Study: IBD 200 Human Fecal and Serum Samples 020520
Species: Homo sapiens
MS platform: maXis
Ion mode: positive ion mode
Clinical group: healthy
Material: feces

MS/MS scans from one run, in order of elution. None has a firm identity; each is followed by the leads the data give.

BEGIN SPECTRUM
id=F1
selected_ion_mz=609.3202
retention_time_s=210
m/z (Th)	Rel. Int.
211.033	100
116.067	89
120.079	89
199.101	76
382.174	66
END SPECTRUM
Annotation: C26H46N6NaO9+; most likely C26H46N6O9 as [M+Na]+. No structure assigned. Class: Carboxylic acids and derivatives. Another ion of the same compound would help confirm this.
Peak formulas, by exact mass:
  120.079 C6H11NNa+

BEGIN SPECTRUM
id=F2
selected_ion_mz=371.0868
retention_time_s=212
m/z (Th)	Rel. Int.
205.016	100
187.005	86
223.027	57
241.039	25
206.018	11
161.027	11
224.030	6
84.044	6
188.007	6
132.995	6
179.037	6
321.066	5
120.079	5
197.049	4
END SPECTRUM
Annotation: Likely metal adduct ion.

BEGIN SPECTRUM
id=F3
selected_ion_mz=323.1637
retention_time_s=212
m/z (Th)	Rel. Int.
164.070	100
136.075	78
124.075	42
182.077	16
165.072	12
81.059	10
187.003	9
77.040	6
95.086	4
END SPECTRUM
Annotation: Best ion formula, uncertain: C16H23N2O5+.
Peak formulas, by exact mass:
  77.040 C6H5+
  95.086 C7H11+
  124.075 C7H10NO+
  136.075 C8H10NO+
  164.070 C9H10NO2+

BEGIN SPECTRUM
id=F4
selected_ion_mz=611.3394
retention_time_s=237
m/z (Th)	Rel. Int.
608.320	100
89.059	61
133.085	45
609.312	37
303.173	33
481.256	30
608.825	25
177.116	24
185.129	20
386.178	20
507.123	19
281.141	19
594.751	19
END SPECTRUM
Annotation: Best ion formula, uncertain: C33H47N4O7+. This scan alone may not settle the call.
Peak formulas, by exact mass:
  185.129 C9H17N2O2+

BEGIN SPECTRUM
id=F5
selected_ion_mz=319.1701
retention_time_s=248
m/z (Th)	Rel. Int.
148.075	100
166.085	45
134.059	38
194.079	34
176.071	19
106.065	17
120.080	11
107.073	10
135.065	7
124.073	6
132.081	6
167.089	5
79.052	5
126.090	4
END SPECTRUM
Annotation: C17H23N2O4+; most likely C17H22N2O4 as [M+H]+. No structure assigned.
Peak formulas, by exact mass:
  106.065 C7H8N+
  120.080 C8H10N+
  132.081 C9H10N+
  134.059 C8H8NO+
  148.075 C9H10NO+
  166.085 C9H12NO2+
  176.071 C10H10NO2+
  194.079 C10H12NO3+

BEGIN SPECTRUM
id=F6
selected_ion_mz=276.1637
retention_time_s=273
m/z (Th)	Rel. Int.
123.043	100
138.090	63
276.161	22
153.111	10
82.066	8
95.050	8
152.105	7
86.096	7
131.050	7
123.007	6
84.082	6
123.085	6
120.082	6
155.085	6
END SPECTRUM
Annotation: C16H22NO3+; most likely C16H21NO3 as [M+H]+. No structure assigned.
Peak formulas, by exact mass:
  82.066 C5H8N+
  84.082 C5H10N+
  86.096 C5H12N+
  95.050 C6H7O+
  120.082 C8H10N+
  123.043 C7H7O2+
  131.050 C9H7O+
  138.090 C8H12NO+
  152.105 C9H14NO+
  155.085 C12H11+
  276.161 C16H22NO3+ (precursor)

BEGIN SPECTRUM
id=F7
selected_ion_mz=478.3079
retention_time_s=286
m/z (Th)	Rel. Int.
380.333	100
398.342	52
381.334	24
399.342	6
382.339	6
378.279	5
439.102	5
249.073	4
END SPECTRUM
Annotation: C27H45NO4P+; most likely C27H44NO4P as [M+H]+. No structure assigned.
Peak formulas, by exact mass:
  380.333 C27H42N+ loss of H3PO4
  398.342 C27H44NO+ loss of HPO3
Candidates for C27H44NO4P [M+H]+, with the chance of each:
  CC1CCC2C(C)C3C(CC4C5CC=C6CC(OP(=O)(O)O)CCC6(C)C5CCC43C)N2C1 (in silico) (0.10)
  CC1CCC2C(C)C3CCC4C(CC5C4CC=C4CC(OP(=O)(O)O)CCC45C)C3CN2C1 (in silico) (0.04)
  not listed (0.86)

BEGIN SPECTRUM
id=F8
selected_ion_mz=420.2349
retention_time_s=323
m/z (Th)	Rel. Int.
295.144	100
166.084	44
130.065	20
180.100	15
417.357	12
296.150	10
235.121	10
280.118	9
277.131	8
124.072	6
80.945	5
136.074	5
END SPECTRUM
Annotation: Best ion formula, uncertain: C25H30N3O3+.
Peak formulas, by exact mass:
  130.065 C9H8N+
  136.074 C8H10NO+
  180.100 C10H14NO2+
  235.121 C16H15N2+
  277.131 C18H17N2O+
  295.144 C18H19N2O2+

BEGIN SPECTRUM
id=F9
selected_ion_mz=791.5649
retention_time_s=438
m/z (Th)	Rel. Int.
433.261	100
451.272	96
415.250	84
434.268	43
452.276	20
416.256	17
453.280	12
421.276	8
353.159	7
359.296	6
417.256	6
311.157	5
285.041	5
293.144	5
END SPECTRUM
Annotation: Best ion formula, uncertain: C48H80KO6+. Another ion of the same compound would help confirm this.
Peak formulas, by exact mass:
  359.296 C24H39O2+
  415.250 C25H35O5+
  421.276 C28H37O3+
  433.261 C25H37O6+
  453.280 C27H42KO3+

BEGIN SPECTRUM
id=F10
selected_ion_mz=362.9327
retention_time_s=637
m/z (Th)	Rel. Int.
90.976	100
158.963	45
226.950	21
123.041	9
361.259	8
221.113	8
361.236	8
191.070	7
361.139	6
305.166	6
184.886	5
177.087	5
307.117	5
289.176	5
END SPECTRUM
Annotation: Likely inorganic or metal-containing ion. This scan alone may not settle the call.

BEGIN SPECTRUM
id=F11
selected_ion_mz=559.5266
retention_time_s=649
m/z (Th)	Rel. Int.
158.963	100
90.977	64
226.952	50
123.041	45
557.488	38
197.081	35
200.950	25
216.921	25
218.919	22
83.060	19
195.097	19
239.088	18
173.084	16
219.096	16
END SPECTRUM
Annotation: Likely inorganic or metal-containing ion. This scan alone may not settle the call.

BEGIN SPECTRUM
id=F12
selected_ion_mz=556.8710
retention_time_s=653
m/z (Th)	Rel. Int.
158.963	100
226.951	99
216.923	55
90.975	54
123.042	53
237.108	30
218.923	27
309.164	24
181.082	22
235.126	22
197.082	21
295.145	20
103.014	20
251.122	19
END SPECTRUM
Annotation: Likely inorganic or metal-containing ion. This scan alone may not settle the call.

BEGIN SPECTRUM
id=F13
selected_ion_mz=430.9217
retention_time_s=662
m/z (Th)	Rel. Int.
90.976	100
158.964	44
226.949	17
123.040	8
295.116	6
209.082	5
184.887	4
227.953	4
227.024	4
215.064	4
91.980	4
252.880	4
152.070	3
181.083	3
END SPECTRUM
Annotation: Likely inorganic or metal-containing ion.

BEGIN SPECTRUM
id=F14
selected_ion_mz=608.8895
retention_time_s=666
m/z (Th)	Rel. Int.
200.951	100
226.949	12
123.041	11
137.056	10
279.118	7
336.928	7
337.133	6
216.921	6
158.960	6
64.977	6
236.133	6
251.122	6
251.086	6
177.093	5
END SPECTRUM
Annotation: Likely inorganic or metal-containing ion. This scan alone may not settle the call.

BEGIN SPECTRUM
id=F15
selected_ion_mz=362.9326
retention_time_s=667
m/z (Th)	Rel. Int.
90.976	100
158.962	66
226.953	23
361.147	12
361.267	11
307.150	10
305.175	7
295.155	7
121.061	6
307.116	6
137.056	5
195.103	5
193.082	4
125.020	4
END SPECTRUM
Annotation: Likely inorganic or metal-containing ion.

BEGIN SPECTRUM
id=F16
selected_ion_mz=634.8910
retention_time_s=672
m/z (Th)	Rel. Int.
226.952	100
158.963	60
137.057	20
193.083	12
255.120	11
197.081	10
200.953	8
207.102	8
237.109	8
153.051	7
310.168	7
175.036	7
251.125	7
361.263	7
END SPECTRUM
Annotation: Likely inorganic or metal-containing ion. This scan alone may not settle the call.

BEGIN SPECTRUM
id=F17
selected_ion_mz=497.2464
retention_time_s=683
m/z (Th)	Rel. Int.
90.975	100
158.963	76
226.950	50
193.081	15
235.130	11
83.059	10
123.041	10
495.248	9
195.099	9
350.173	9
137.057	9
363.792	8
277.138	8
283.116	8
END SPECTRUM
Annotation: Reads as magnesium adduct ion (MgC18H39N3O11+).

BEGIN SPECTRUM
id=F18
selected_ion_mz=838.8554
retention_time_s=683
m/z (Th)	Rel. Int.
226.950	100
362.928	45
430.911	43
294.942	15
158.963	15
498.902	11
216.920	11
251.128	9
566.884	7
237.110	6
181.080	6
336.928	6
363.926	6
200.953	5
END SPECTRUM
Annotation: Reads as salt cluster ion (C12H8O20F6Na11+).

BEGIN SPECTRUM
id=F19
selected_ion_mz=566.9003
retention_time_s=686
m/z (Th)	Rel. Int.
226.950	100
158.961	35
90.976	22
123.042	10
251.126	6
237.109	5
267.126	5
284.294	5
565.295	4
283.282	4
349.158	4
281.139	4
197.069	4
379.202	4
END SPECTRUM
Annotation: Likely inorganic or metal-containing ion.

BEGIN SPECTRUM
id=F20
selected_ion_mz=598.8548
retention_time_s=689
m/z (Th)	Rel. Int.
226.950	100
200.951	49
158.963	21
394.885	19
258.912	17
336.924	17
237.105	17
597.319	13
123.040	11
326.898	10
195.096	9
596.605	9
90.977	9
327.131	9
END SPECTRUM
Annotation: Likely inorganic or metal-containing ion. This scan alone may not settle the call.

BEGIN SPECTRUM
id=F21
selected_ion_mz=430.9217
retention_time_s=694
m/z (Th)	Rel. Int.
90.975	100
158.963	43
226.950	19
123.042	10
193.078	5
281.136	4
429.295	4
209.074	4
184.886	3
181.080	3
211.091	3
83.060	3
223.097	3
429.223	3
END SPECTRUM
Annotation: Likely inorganic or metal-containing ion.

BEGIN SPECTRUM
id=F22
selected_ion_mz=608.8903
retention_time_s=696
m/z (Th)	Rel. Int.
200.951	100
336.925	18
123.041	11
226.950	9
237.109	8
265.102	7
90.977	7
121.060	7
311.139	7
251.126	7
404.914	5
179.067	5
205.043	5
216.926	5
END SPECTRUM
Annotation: Likely inorganic or metal-containing ion. This scan alone may not settle the call.

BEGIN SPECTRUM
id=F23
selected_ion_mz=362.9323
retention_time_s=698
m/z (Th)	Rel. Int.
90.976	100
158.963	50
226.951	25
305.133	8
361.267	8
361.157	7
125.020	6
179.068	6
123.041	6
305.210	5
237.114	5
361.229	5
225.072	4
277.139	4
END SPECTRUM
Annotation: Likely inorganic or metal-containing ion.

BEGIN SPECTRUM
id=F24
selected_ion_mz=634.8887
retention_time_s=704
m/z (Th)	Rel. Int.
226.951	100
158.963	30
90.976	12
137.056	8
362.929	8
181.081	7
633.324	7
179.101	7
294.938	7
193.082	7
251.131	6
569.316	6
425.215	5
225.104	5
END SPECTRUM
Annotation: Likely inorganic or metal-containing ion.

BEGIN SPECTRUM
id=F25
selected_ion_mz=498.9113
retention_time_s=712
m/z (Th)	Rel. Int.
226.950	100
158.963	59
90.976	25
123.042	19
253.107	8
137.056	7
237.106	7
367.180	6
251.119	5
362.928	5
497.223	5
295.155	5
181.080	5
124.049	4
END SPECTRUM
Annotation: Likely inorganic or metal-containing ion. This scan alone may not settle the call.

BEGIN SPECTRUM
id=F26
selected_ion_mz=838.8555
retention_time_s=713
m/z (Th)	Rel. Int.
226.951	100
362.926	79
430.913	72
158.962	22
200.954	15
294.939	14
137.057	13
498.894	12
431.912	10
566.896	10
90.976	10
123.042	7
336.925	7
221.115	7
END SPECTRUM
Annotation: Reads as salt cluster ion (C12H8O20F6Na11+).

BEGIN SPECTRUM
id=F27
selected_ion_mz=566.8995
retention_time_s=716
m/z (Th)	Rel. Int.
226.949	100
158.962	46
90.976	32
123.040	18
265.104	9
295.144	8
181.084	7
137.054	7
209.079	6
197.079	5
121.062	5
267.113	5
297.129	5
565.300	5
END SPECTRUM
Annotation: Likely inorganic or metal-containing ion.

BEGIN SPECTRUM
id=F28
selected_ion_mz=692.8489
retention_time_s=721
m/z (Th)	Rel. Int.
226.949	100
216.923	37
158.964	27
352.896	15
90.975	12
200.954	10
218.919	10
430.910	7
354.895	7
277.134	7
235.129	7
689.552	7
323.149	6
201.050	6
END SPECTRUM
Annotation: Likely inorganic or metal-containing ion.

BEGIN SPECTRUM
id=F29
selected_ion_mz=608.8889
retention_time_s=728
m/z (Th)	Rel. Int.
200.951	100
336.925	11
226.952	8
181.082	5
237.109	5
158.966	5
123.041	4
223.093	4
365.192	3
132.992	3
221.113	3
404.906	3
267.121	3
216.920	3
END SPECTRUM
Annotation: Likely inorganic or metal-containing ion. This scan alone may not settle the call.
